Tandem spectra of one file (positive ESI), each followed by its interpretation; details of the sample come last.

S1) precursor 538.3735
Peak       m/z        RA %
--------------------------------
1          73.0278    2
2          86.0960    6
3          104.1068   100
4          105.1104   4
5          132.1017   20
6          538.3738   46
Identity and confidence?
Tentative formulas, best first: C30H52NO7+ 0.85. The first would be C30H51NO7 as [M+H]+. If C30H52NO7+: main product ions: 132.1017 C6H14NO2+, 104.1068 C5H14NO+, 86.0960 C5H12N+. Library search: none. It comes off at 1050 s.

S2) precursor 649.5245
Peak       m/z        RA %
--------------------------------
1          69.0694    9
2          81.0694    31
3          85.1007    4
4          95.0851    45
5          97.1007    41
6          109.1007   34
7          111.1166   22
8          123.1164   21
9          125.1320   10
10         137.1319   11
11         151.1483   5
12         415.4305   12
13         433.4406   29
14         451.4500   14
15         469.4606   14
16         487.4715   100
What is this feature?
[M+H]+ of C36H72O9; a weak lead is 1-(O-glucopyranosyl)-(1,3R,27S,29R)-triacontanetetrol, CC(O)CC(O)CCCCCCCCCCCCCCCCCCCCCCCC(O)CCOC1OC(CO)C(O)C(O)C1O or something close to it. Class: Fatty Acyls. It comes off at 1052 s.
Peak formulas, by exact mass: 69.0694 C5H9+ | 81.0694 C6H9+ | 85.1007 C6H13+ | 95.0851 C7H11+ | 97.1007 C7H13+ | 109.1007 C8H13+ | 111.1166 C8H15+ | 123.1164 C9H15+ | 125.1320 C9H17+ | 137.1319 C10H17+ | 151.1483 C11H19+ | 451.4500 C30H59O2+ | 469.4606 C30H61O3+ | 487.4715 C30H63O4+
Candidates for C36H72O9 [M+H]+, with the chance of each: 1-(O-glucopyranosyl)-(1,3R,27S,29R)-triacontanetetrol, CC(O)CC(O)CCCCCCCCCCCCCCCCCCCCCCCC(O)CCOC1OC(CO)C(O)C(O)C1O, p=0.45 | other, p=0.55

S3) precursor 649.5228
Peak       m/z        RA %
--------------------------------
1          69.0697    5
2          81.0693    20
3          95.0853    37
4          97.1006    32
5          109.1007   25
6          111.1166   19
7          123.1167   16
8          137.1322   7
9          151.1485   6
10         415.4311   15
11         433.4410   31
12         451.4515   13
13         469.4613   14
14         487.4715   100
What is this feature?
[M+H]+ of C36H72O9; a weak lead is 1-(O-glucopyranosyl)-(1,3R,27S,29R)-triacontanetetrol, CC(O)CC(O)CCCCCCCCCCCCCCCCCCCCCCCC(O)CCOC1OC(CO)C(O)C(O)C1O or something close to it. Class: Fatty Acyls. It comes off at 1053 s.
Peak formulas, by exact mass: 69.0697 C5H9+ | 81.0693 C6H9+ | 95.0853 C7H11+ | 97.1006 C7H13+ | 109.1007 C8H13+ | 111.1166 C8H15+ | 123.1167 C9H15+ | 137.1322 C10H17+ | 151.1485 C11H19+ | 451.4515 C30H59O2+ | 469.4613 C30H61O3+ | 487.4715 C30H63O4+
Candidates for C36H72O9 [M+H]+, with the chance of each: 1-(O-glucopyranosyl)-(1,3R,27S,29R)-triacontanetetrol, CC(O)CC(O)CCCCCCCCCCCCCCCCCCCCCCCC(O)CCOC1OC(CO)C(O)C(O)C1O, p=0.61 | other, p=0.39

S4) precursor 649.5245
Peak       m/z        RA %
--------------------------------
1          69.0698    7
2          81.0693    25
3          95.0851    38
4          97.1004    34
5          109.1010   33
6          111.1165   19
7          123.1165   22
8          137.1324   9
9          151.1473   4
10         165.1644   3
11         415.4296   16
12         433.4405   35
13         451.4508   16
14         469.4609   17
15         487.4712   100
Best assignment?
[M+H]+ of C36H72O9; a weak lead is 1-(O-glucopyranosyl)-(1,3R,27S,29R)-triacontanetetrol, CC(O)CC(O)CCCCCCCCCCCCCCCCCCCCCCCC(O)CCOC1OC(CO)C(O)C(O)C1O or something close to it. Class: Fatty Acyls. It comes off at 1055 s.
Peak formulas, by exact mass: 69.0698 C5H9+ | 81.0693 C6H9+ | 95.0851 C7H11+ | 97.1004 C7H13+ | 109.1010 C8H13+ | 111.1165 C8H15+ | 123.1165 C9H15+ | 137.1324 C10H17+ | 451.4508 C30H59O2+ | 469.4609 C30H61O3+ | 487.4712 C30H63O4+
Candidates for C36H72O9 [M+H]+, with the chance of each: 1-(O-glucopyranosyl)-(1,3R,27S,29R)-triacontanetetrol, CC(O)CC(O)CCCCCCCCCCCCCCCCCCCCCCCC(O)CCOC1OC(CO)C(O)C(O)C1O, p=0.45 | other, p=0.55

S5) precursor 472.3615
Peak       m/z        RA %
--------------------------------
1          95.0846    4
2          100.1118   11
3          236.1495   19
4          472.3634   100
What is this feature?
Best ion formula, uncertain: C26H50NO6+. It comes off at 1056 s.
Peak formulas, by exact mass: 95.0846 C7H11+ | 100.1118 C6H14N+ | 236.1495 C10H22NO5+ | 472.3634 precursor

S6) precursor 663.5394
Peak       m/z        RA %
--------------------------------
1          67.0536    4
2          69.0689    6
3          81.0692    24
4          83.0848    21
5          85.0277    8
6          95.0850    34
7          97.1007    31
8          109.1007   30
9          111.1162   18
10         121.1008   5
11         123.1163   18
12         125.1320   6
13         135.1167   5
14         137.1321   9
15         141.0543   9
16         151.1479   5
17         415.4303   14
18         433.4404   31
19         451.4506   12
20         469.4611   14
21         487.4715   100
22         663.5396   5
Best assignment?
Ion C37H75O9+, likely [M+H]+ of C37H74O9; structure open. It comes off at 1058 s.
Peak formulas, by exact mass: 67.0536 C5H7+ | 69.0689 C5H9+ | 81.0692 C6H9+ | 83.0848 C6H11+ | 85.0277 C4H5O2+ | 95.0850 C7H11+ | 97.1007 C7H13+ | 109.1007 C8H13+ | 111.1162 C8H15+ | 121.1008 C9H13+ | 123.1163 C9H15+ | 125.1320 C9H17+ | 135.1167 C10H15+ | 137.1321 C10H17+ | 141.0543 C7H9O3+ | 151.1479 C11H19+ | 451.4506 C30H59O2+ | 469.4611 C30H61O3+ | 487.4715 C30H63O4+ | 663.5396 precursor

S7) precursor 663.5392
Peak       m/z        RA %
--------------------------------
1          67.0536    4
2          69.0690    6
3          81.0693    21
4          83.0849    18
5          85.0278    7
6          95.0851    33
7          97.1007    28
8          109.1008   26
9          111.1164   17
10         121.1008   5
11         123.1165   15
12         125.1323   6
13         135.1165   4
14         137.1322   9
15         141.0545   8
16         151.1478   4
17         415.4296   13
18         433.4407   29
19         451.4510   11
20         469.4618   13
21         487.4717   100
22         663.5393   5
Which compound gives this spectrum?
Ion C37H75O9+, likely [M+H]+ of C37H74O9; structure open. It comes off at 1060 s.
Peak formulas, by exact mass: 69.0690 C5H9+ | 81.0693 C6H9+ | 83.0849 C6H11+ | 85.0278 C4H5O2+ | 95.0851 C7H11+ | 97.1007 C7H13+ | 109.1008 C8H13+ | 111.1164 C8H15+ | 121.1008 C9H13+ | 123.1165 C9H15+ | 125.1323 C9H17+ | 135.1165 C10H15+ | 137.1322 C10H17+ | 141.0545 C7H9O3+ | 451.4510 C30H59O2+ | 469.4618 C30H61O3+ | 487.4717 C30H63O4+ | 663.5393 precursor

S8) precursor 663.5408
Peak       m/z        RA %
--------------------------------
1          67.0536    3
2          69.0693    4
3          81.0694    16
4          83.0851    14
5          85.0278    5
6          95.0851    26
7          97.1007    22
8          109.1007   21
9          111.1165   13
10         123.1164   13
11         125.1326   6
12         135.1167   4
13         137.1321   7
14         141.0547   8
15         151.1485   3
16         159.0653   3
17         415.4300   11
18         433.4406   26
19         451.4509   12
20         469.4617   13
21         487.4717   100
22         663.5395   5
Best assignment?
Ion C37H75O9+, likely [M+H]+ of C37H74O9; structure open. It comes off at 1061 s.
Peak formulas, by exact mass: 81.0694 C6H9+ | 83.0851 C6H11+ | 85.0278 C4H5O2+ | 95.0851 C7H11+ | 97.1007 C7H13+ | 109.1007 C8H13+ | 111.1165 C8H15+ | 123.1164 C9H15+ | 125.1326 C9H17+ | 135.1167 C10H15+ | 137.1321 C10H17+ | 141.0547 C7H9O3+ | 451.4509 C30H59O2+ | 469.4617 C30H61O3+ | 487.4717 C30H63O4+ | 663.5395 precursor

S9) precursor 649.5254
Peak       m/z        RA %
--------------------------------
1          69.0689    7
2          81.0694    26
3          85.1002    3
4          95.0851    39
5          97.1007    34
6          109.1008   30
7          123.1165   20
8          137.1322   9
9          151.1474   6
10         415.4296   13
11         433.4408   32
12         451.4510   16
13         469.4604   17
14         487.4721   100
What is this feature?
[M+H]+ of C36H72O9; a weak lead is 1-(O-glucopyranosyl)-(1,3R,27S,29R)-triacontanetetrol, CC(O)CC(O)CCCCCCCCCCCCCCCCCCCCCCCC(O)CCOC1OC(CO)C(O)C(O)C1O or something close to it. Class: Fatty Acyls. It comes off at 1069 s.
Peak formulas, by exact mass: 69.0689 C5H9+ | 81.0694 C6H9+ | 95.0851 C7H11+ | 97.1007 C7H13+ | 109.1008 C8H13+ | 123.1165 C9H15+ | 137.1322 C10H17+ | 151.1474 C11H19+ | 451.4510 C30H59O2+ | 469.4604 C30H61O3+ | 487.4721 C30H63O4+
Candidates for C36H72O9 [M+H]+, with the chance of each: 1-(O-glucopyranosyl)-(1,3R,27S,29R)-triacontanetetrol, CC(O)CC(O)CCCCCCCCCCCCCCCCCCCCCCCC(O)CCOC1OC(CO)C(O)C(O)C1O, p=0.61 | other, p=0.39

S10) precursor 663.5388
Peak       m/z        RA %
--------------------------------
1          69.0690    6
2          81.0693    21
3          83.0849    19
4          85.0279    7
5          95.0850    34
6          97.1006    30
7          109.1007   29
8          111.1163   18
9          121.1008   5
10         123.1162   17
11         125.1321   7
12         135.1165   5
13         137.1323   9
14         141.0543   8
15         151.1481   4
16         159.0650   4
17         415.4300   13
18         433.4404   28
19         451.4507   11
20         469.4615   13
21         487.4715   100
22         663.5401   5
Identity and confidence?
Ion C37H75O9+, likely [M+H]+ of C37H74O9; structure open. It comes off at 1074 s.
Peak formulas, by exact mass: 69.0690 C5H9+ | 81.0693 C6H9+ | 83.0849 C6H11+ | 85.0279 C4H5O2+ | 95.0850 C7H11+ | 97.1006 C7H13+ | 109.1007 C8H13+ | 111.1163 C8H15+ | 121.1008 C9H13+ | 123.1162 C9H15+ | 125.1321 C9H17+ | 135.1165 C10H15+ | 137.1323 C10H17+ | 141.0543 C7H9O3+ | 151.1481 C11H19+ | 451.4507 C30H59O2+ | 469.4615 C30H61O3+ | 487.4715 C30H63O4+ | 663.5401 precursor

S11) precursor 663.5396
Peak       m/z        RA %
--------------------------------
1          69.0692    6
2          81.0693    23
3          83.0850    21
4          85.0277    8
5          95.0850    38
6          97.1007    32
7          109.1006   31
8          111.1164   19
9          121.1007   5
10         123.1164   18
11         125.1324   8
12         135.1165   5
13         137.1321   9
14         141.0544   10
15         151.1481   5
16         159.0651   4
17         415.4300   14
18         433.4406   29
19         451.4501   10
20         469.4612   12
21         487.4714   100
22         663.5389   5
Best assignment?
Ion C37H75O9+, likely [M+H]+ of C37H74O9; structure open. It comes off at 1075 s.
Peak formulas, by exact mass: 69.0692 C5H9+ | 81.0693 C6H9+ | 83.0850 C6H11+ | 85.0277 C4H5O2+ | 95.0850 C7H11+ | 97.1007 C7H13+ | 109.1006 C8H13+ | 111.1164 C8H15+ | 121.1007 C9H13+ | 123.1164 C9H15+ | 125.1324 C9H17+ | 135.1165 C10H15+ | 137.1321 C10H17+ | 141.0544 C7H9O3+ | 151.1481 C11H19+ | 159.0651 C7H11O4+ | 451.4501 C30H59O2+ | 469.4612 C30H61O3+ | 487.4714 C30H63O4+ | 663.5389 precursor

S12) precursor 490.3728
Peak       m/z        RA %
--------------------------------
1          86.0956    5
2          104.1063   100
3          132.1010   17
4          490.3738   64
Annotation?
[M+H]+ of C26H51NO7; a weak lead is LDGCC 16:0, CCCCCCCCCCCCCCCC(=O)OCC(O)COC(OCC[N+](C)(C)C)C(=O)[O-] or something close to it. It comes off at 1076 s.
Peak formulas, by exact mass: 86.0956 C5H12N+ | 104.1063 C5H14NO+ | 132.1010 C6H14NO2+ | 490.3738 precursor
Candidates for C26H51NO7 [M+H]+, with the chance of each: LDGCC 16:0, CCCCCCCCCCCCCCCC(=O)OCC(O)COC(OCC[N+](C)(C)C)C(=O)[O-], p=0.70 | other, p=0.30

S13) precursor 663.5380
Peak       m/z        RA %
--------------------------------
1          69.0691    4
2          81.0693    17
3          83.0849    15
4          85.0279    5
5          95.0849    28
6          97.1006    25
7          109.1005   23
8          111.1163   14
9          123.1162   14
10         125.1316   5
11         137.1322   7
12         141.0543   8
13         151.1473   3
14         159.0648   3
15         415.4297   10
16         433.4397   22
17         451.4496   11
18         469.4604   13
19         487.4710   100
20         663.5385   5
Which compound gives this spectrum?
Ion C37H75O9+, likely [M+H]+ of C37H74O9; structure open. It comes off at 1077 s.
Peak formulas, by exact mass: 69.0691 C5H9+ | 81.0693 C6H9+ | 83.0849 C6H11+ | 85.0279 C4H5O2+ | 95.0849 C7H11+ | 97.1006 C7H13+ | 109.1005 C8H13+ | 111.1163 C8H15+ | 123.1162 C9H15+ | 125.1316 C9H17+ | 137.1322 C10H17+ | 141.0543 C7H9O3+ | 451.4496 C30H59O2+ | 469.4604 C30H61O3+ | 487.4710 C30H63O4+ | 663.5385 precursor

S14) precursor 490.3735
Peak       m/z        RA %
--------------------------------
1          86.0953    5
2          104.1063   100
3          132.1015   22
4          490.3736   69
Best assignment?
[M+H]+ of C26H51NO7; a weak lead is LDGCC 16:0, CCCCCCCCCCCCCCCC(=O)OCC(O)COC(OCC[N+](C)(C)C)C(=O)[O-] or something close to it. It comes off at 1077 s.
Peak formulas, by exact mass: 86.0953 C5H12N+ | 104.1063 C5H14NO+ | 132.1015 C6H14NO2+ | 490.3736 precursor
Candidates for C26H51NO7 [M+H]+, with the chance of each: LDGCC 16:0, CCCCCCCCCCCCCCCC(=O)OCC(O)COC(OCC[N+](C)(C)C)C(=O)[O-], p=0.70 | other, p=0.30

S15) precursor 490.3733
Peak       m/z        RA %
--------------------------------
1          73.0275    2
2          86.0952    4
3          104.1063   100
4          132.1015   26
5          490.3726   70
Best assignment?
[M+H]+ of C26H51NO7; a weak lead is LDGCC 16:0, CCCCCCCCCCCCCCCC(=O)OCC(O)COC(OCC[N+](C)(C)C)C(=O)[O-] or something close to it. It comes off at 1078 s.
Peak formulas, by exact mass: 104.1063 C5H14NO+ | 132.1015 C6H14NO2+ | 490.3726 precursor
Candidates for C26H51NO7 [M+H]+, with the chance of each: LDGCC 16:0, CCCCCCCCCCCCCCCC(=O)OCC(O)COC(OCC[N+](C)(C)C)C(=O)[O-], p=0.70 | other, p=0.30

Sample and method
Source: Dichothrix
Acquired on: impact II
Preparation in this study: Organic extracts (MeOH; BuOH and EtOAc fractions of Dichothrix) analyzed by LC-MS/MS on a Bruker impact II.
Extract: butanol
Dataset: Sea Urchin Feeding studies
